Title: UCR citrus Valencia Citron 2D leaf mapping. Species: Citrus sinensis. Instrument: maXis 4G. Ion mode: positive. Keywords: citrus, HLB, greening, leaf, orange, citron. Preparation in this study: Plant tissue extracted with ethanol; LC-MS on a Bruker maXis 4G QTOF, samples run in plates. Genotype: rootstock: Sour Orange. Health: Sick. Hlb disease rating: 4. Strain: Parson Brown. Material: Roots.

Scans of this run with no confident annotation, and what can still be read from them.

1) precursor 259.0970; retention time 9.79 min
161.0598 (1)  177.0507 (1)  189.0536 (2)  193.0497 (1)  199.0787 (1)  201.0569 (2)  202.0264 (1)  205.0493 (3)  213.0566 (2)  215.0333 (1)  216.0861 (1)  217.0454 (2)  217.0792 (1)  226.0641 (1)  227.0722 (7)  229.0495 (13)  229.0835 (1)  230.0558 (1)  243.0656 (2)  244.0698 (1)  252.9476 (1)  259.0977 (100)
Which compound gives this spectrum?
C15H15O4+; most likely C15H14O4 as [M+H]+. No structure assigned. A better scan would help confirm this. (p = 0.73).
Peaks:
- 161.0598 = C10H9O2+ loss of C5H6O2
- 193.0497 = C10H9O4+ loss of C5H6
- 205.0493 = C11H9O4+ loss of C4H6
- 215.0333 = C12H7O4+ loss of C3H8
- 229.0495 = C13H9O4+ loss of C2H6
- 243.0656 = C14H11O4+ loss of CH4
- 259.0977 = C15H15O4+ precursor

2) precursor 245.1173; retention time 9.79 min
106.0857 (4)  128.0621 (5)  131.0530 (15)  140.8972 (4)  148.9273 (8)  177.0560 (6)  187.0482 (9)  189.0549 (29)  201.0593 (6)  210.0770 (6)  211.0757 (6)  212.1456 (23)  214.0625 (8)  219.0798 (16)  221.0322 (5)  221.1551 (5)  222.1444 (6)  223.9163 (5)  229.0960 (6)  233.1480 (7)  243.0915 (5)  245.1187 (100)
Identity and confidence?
[M+H]+ of C15H16O3; best candidate, uncertain: Osthole, COc1ccc2ccc(=O)oc2c1CC=C(C)C.

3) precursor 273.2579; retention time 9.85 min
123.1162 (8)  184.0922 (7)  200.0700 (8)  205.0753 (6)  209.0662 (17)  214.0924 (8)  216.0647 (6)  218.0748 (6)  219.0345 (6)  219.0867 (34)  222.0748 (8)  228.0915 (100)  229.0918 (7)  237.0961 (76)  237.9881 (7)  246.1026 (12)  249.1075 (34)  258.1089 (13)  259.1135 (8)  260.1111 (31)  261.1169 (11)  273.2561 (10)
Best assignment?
The ion is C20H33+. A better scan would help confirm this. Some main peaks are unassigned, so the spectrum may be mixed.

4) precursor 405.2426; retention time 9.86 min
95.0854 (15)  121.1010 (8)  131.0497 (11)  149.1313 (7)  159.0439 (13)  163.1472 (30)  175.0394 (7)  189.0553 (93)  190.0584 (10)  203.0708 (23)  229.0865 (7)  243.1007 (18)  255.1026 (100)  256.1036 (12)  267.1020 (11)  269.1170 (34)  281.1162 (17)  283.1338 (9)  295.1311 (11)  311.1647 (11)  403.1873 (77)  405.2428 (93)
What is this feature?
Small ions: 121.1010 C9H13+, 95.0854 C7H11+.

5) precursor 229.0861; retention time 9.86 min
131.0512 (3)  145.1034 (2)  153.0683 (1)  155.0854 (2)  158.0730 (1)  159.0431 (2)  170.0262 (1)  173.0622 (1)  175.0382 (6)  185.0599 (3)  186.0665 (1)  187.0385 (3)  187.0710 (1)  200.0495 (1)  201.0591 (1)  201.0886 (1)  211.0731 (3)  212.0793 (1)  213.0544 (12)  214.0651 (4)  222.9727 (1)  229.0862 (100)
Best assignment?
The ion is C14H13O3+. A better scan would help confirm this.

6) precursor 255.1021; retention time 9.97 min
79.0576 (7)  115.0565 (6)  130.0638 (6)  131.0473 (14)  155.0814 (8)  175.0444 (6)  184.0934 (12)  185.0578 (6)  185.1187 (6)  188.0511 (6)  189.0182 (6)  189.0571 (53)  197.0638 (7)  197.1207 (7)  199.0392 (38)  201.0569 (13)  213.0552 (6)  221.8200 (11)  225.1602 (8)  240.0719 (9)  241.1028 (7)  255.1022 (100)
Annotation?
The ion is C16H15O3+.

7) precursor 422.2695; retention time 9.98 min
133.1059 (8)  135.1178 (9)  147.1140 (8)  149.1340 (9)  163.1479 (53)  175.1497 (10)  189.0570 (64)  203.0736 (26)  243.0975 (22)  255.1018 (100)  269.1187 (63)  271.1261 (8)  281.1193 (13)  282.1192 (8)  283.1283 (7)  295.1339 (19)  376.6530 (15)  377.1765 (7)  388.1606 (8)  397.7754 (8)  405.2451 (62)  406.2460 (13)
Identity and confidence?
Ranked ion formulas (unconfirmed): C27H36NO3+ (46% of fragment height). If C27H36NO3+: main product ions: 295.1339 C19H19O3+, 269.1187 C17H17O3+, 255.1018 C16H15O3+, 163.1479 C12H19+, 135.1178 C10H15+.

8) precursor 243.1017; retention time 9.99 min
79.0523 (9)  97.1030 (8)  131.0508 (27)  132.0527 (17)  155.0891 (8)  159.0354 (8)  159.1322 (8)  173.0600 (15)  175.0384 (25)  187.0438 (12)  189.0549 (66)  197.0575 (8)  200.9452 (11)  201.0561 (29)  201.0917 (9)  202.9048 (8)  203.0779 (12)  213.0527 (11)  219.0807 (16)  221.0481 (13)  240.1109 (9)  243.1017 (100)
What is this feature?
Ion formula probably C15H15O3+.

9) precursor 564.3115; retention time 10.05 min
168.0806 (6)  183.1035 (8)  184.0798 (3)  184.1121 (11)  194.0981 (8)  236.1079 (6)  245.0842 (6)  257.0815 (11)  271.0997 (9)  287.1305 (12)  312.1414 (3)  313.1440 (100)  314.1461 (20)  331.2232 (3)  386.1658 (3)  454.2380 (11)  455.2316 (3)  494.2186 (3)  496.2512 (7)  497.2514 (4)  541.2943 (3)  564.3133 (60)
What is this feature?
Ion formula probably C37H42NO4+. (p = 0.53).
Peaks:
- 168.0806 = C12H10N+
- 184.1121 = C13H14N+
- 236.1079 = C16H14NO+
- 257.0815 = C15H13O4+
- 287.1305 = C20H17NO+•
- 313.1440 = C19H21O4+
- 454.2380 = C30H32NO3+
- 564.3133 = C37H42NO4+ precursor

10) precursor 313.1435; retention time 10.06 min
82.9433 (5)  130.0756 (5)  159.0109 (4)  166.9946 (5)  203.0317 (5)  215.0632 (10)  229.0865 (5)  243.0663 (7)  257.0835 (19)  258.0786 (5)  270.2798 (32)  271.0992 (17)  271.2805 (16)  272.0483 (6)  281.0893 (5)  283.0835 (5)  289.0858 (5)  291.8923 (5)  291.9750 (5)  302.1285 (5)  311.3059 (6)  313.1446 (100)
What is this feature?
The ion is C19H21O4+. A better scan would help confirm this.

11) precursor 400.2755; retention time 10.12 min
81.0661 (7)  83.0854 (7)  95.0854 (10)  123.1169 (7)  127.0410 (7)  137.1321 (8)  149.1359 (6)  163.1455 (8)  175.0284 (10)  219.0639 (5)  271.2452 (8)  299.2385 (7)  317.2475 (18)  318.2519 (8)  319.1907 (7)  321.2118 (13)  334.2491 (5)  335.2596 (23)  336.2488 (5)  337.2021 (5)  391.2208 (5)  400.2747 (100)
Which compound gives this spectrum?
Small ions: 137.1321 C10H17+, 123.1169 C9H15+, 95.0854 C7H11+, 83.0854 C6H11+.

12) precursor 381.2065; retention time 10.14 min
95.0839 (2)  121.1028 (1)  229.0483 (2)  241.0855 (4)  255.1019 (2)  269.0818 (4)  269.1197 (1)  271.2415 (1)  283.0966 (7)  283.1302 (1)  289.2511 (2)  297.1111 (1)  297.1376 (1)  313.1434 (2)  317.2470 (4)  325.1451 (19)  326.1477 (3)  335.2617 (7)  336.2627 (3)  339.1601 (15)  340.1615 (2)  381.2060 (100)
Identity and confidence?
Likely Clausarin, C=CC(C)(C)c1cc2c(O)c3c(c(C(C)(C)C=C)c2oc1=O)OC(C)(C)C=C3 or a close isomer (C24H28O4, [M+H]+). Class: Coumarins and derivatives. (p = 0.73).
Ranked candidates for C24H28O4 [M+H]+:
- Clausarin, C=CC(C)(C)c1cc2c(O)c3c(c(C(C)(C)C=C)c2oc1=O)OC(C)(C)C=C3 0.10
- other 0.90
Peaks:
- 241.0855 = C15H13O3+
- 255.1019 = C16H15O3+
- 269.0818 = C16H13O4+
- 283.0966 = C17H15O4+ loss of C7H14
- 313.1434 = C19H21O4+ loss of C5H8
- 325.1451 = C20H21O4+ loss of C4H8
- 339.1601 = C21H23O4+ loss of C3H6
- 381.2060 = C24H29O4+ precursor

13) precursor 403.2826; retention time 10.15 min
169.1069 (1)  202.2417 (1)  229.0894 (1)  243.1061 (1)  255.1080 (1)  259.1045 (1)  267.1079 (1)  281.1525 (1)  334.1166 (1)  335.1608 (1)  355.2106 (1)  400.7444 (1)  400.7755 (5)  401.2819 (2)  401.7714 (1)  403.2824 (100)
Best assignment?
Ion formula probably C23H40NaO4+. This ion alone may not settle the call.

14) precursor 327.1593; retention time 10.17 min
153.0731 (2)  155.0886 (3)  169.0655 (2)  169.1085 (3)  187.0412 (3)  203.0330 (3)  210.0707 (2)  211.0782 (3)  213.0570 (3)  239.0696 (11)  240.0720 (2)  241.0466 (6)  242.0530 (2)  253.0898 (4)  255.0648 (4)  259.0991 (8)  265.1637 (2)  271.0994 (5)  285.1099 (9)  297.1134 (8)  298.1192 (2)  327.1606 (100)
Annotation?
Ion formula probably C20H23O4+.

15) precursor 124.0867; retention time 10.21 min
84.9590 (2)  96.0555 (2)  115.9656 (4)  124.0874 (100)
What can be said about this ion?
Ion formula probably C6H10N3+. A better scan would help confirm this.

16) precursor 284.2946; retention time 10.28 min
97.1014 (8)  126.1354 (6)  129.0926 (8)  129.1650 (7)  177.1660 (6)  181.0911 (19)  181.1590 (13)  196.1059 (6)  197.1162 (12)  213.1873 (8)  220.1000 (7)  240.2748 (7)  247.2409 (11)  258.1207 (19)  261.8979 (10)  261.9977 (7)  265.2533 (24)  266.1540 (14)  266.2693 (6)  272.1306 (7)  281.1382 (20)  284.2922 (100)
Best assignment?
Small ions: 97.1014 C7H13+.

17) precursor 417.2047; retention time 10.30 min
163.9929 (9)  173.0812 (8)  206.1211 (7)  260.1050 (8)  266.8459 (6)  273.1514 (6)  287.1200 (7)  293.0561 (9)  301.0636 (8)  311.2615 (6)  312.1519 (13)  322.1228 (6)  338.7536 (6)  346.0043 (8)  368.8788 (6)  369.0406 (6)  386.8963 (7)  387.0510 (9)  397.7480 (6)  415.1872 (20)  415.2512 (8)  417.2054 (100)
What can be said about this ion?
Ion formula probably C25H30NaO4+. This ion alone may not settle the call.

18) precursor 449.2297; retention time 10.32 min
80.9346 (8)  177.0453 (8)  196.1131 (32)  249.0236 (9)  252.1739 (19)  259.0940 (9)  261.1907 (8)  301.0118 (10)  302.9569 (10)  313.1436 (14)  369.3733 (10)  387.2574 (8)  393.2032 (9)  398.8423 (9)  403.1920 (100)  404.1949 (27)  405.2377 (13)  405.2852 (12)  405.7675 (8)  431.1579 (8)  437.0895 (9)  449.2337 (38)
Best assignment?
Ion formula probably C26H34NaO5+. A better scan would help confirm this. Some main peaks are unassigned, so the spectrum may be mixed.

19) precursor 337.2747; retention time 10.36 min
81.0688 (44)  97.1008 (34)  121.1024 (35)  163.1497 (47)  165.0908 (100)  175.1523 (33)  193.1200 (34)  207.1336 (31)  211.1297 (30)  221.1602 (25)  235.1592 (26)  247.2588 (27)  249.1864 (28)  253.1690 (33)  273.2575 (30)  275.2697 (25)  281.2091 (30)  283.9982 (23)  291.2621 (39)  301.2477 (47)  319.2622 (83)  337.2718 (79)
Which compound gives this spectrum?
[M+H]+ of C21H36O3; best candidate, uncertain: Pregnanetriol, CC(O)C1(O)CCC2C3CCC4CC(O)CCC4(C)C3CCC21C.

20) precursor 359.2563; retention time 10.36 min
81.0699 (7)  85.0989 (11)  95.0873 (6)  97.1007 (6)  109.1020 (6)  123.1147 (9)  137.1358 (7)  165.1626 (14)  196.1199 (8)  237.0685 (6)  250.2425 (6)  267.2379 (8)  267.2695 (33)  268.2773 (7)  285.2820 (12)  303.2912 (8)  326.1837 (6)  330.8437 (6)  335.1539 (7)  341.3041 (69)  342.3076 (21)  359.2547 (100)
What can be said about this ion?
The ion is C21H36NaO3+. This ion alone may not settle the call.

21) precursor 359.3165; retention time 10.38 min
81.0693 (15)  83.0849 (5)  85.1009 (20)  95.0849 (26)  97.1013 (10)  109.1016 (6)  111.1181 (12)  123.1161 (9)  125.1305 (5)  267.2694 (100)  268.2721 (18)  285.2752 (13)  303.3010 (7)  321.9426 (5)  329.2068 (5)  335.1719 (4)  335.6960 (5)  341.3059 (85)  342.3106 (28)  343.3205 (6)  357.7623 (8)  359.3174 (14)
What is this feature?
A weak lead: MG 18:0, C21H42O4, [M+H]+. A better scan would help confirm this. (p = 0.54).
Peaks:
- 81.0693 = C6H9+
- 83.0849 = C6H11+
- 85.1009 = C6H13+
- 95.0849 = C7H11+
- 97.1013 = C7H13+
- 109.1016 = C8H13+
- 123.1161 = C9H15+
- 267.2694 = C18H35O+ loss of C3H8O3
- 341.3059 = C21H41O3+ loss of H2O
- 359.3174 = C21H43O4+ precursor

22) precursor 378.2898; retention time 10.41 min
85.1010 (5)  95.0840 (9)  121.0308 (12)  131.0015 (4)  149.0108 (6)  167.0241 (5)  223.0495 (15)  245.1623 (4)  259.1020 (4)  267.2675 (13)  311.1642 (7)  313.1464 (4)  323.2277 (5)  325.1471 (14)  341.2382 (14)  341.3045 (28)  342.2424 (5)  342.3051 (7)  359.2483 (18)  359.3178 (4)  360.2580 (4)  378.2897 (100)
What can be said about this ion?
Small ions: 85.1010 C6H13+.
